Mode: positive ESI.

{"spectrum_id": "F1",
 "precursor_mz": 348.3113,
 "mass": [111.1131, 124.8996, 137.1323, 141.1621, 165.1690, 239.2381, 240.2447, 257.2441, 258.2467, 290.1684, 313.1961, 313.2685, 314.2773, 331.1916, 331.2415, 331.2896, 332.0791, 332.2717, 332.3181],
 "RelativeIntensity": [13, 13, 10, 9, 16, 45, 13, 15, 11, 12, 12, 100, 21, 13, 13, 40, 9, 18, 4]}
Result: The ion is C19H42NO4+. A better scan would help confirm this. Much of the strong signal is not assigned to this ion. tR 7.2 min.

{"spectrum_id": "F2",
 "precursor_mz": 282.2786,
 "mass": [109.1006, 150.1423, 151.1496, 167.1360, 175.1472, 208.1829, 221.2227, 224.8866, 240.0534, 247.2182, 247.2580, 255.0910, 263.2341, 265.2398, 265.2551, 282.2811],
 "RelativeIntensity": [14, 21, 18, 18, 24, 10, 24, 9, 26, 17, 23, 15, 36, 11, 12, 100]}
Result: The ion is C18H36NO+. A better scan would help confirm this. Much of the strong signal is not assigned to this ion. tR 7.3 min.

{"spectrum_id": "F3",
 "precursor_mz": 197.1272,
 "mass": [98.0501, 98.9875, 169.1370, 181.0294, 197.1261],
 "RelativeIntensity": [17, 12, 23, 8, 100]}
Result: Best ion formula, uncertain: C10H17N2O2+. A better scan would help confirm this. tR 7.3 min.

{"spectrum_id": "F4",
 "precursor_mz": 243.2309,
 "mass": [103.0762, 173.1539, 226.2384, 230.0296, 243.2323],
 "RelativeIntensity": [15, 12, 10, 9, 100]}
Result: Likely formula C15H30O2 ([M+H]+, ion C15H31O2+). Class: Fatty Acyls. tR 7.3 min.
Fragment ions: 243.2323 = C15H31O2+ precursor | 173.1539 = C10H21O2+ loss of C5H10 | 103.0762 = C5H11O2+
Candidates for C15H30O2 [M+H]+, with the chance of each: Methyl tetradecanoate, CCCCCCCCCCCCCC(=O)OC, p=0.30 | 8-methylnonyl pentanoate, CCCCC(=O)OCCCCCCCC(C)C, p=0.09 | Isoamyl decanoate, CCCCCCCCCC(=O)OCCC(C)C, p=0.07 | 8-methylnonyl 3-methylbutanoate, CC(C)CCCCCCCOC(=O)CC(C)C, p=0.07 | Pentyl decanoate, CCCCCCCCCC(=O)OCCCCC, p=0.06 | other, p=0.41

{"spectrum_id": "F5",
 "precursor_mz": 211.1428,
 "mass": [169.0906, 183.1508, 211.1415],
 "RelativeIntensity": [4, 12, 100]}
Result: Likely formula C11H18N2O2 ([M+H]+, ion C11H19N2O2+). Class: Carboxylic acids and derivatives. A better scan would help confirm this. tR 7.5 min.
Fragment ions: 211.1415 = C11H19N2O2+ precursor | 183.1508 = C10H19N2O+ loss of CO
Candidates for C11H18N2O2 [M+H]+, with the chance of each: Cyclo(proline-leucine), CC(C)CC1NC(=O)C2CCCN2C1=O, p=0.37 | CCCCC1NC(=O)C2CCCN2C1=O, p=0.16 | other, p=0.47

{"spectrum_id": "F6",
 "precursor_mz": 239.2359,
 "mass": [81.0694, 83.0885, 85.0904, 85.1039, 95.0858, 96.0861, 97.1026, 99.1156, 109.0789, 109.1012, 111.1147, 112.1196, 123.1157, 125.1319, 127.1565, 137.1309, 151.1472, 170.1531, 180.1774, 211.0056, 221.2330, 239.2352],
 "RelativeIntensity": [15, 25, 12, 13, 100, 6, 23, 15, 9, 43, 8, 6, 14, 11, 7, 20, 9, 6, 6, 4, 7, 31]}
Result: Likely formula C16H30O ([M+H]+, ion C16H31O+). tR 7.6 min.
Fragment ions: 239.2352 = C16H31O+ precursor | 151.1472 = C11H19+ loss of C5H12O | 137.1309 = C10H17+ | 125.1319 = C9H17+ | 123.1157 = C9H15+ | 109.1012 = C8H13+ | 99.1156 = C7H15+ | 97.1026 = C7H13+ | 95.0858 = C7H11+ | 81.0694 = C6H9+

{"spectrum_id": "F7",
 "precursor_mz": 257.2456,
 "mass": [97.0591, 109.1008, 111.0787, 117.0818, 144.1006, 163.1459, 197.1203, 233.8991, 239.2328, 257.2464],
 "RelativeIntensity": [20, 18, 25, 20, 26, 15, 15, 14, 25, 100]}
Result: Best ion formula, uncertain: C16H33O2+. A better scan would help confirm this. tR 7.7 min.

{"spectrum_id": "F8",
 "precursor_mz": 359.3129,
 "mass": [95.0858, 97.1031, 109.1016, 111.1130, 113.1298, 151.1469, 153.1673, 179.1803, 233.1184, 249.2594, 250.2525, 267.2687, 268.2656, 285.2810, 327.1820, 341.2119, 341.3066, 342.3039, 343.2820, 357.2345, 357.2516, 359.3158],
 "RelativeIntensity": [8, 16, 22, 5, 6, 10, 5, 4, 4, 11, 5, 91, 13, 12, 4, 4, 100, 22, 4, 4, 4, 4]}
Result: Probably MG 18:0, C21H42O4, as [M+H]+. tR 7.7 min.
Fragment ions: 359.3158 = C21H43O4+ precursor | 343.2820 = C20H39O4+ loss of CH4 | 341.3066 = C21H41O3+ loss of H2O | 285.2810 = C18H37O2+ loss of C3H6O2 | 267.2687 = C18H35O+ loss of C3H8O3 | 249.2594 = C18H33+ | 151.1469 = C11H19+ | 109.1016 = C8H13+ | 95.0858 = C7H11+

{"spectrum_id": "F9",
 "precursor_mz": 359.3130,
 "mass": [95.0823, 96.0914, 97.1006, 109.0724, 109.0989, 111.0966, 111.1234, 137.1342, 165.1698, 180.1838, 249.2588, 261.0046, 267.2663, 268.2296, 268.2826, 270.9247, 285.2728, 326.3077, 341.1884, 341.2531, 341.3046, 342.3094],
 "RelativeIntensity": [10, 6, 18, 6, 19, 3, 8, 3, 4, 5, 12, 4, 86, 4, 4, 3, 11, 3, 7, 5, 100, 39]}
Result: Probably MG 18:0, C21H42O4, as [M+H]+. tR 7.8 min.
Fragment ions: 341.3046 = C21H41O3+ loss of H2O | 267.2663 = C18H35O+ loss of C3H8O3 | 249.2588 = C18H33+ | 97.1006 = C7H13+

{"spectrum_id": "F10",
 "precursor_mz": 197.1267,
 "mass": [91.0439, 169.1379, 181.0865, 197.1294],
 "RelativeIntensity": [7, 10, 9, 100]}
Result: Best ion formula, uncertain: C10H17N2O2+. A better scan would help confirm this. tR 7.8 min.

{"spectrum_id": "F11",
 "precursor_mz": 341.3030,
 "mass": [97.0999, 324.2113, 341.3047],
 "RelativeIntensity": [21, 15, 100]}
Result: Best ion formula, uncertain: C21H41O3+. A better scan would help confirm this. tR 7.9 min.
Fragment ions: 341.3047 = C21H41O3+ precursor | 97.0999 = C7H13+

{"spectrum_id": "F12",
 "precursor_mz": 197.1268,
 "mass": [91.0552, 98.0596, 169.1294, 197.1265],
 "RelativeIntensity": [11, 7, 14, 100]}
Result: Likely formula C10H16N2O2 ([M+H]+, ion C10H17N2O2+). A better scan would help confirm this. tR 7.9 min.
Fragment ions: 197.1265 = C10H17N2O2+ precursor | 98.0596 = C5H8NO+ loss of C5H9NO | 91.0552 = C7H7+

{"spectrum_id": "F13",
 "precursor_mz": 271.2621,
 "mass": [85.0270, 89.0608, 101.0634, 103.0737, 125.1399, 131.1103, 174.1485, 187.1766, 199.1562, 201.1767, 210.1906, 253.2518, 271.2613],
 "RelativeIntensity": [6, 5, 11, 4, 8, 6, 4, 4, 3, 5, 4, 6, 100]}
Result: Best ion formula, uncertain: C17H35O2+. A better scan would help confirm this. tR 7.9 min.

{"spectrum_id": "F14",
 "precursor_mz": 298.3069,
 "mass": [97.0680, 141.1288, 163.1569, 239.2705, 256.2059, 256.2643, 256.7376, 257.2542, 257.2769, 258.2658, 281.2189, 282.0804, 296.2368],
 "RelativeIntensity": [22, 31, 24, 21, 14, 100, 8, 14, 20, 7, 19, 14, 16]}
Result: Likely formula C19H39NO ([M+H]+, ion C19H40NO+). A better scan would help confirm this. tR 8.0 min.
Fragment ions: 256.2643 = C16H34NO+ loss of C3H6 | 239.2705 = C17H35+ loss of C2H5NO | 141.1288 = C9H17O+

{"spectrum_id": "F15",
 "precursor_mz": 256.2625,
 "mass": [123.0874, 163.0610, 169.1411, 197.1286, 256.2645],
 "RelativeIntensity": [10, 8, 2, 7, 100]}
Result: Best ion formula, uncertain: C16H34NO+. tR 8.0 min.

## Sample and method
Species: Staphylococcus hominis
Acquired on: maXis
Preparation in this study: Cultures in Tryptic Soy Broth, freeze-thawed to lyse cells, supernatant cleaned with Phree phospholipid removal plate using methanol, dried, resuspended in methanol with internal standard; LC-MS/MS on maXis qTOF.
Sample metadata: setting: healthy human skin isolate; material: bacterial culture supernatant extract; medium: Tryptic Soy Broth; extract: methanol
Data set: Staphylococcus healthy skin isolates
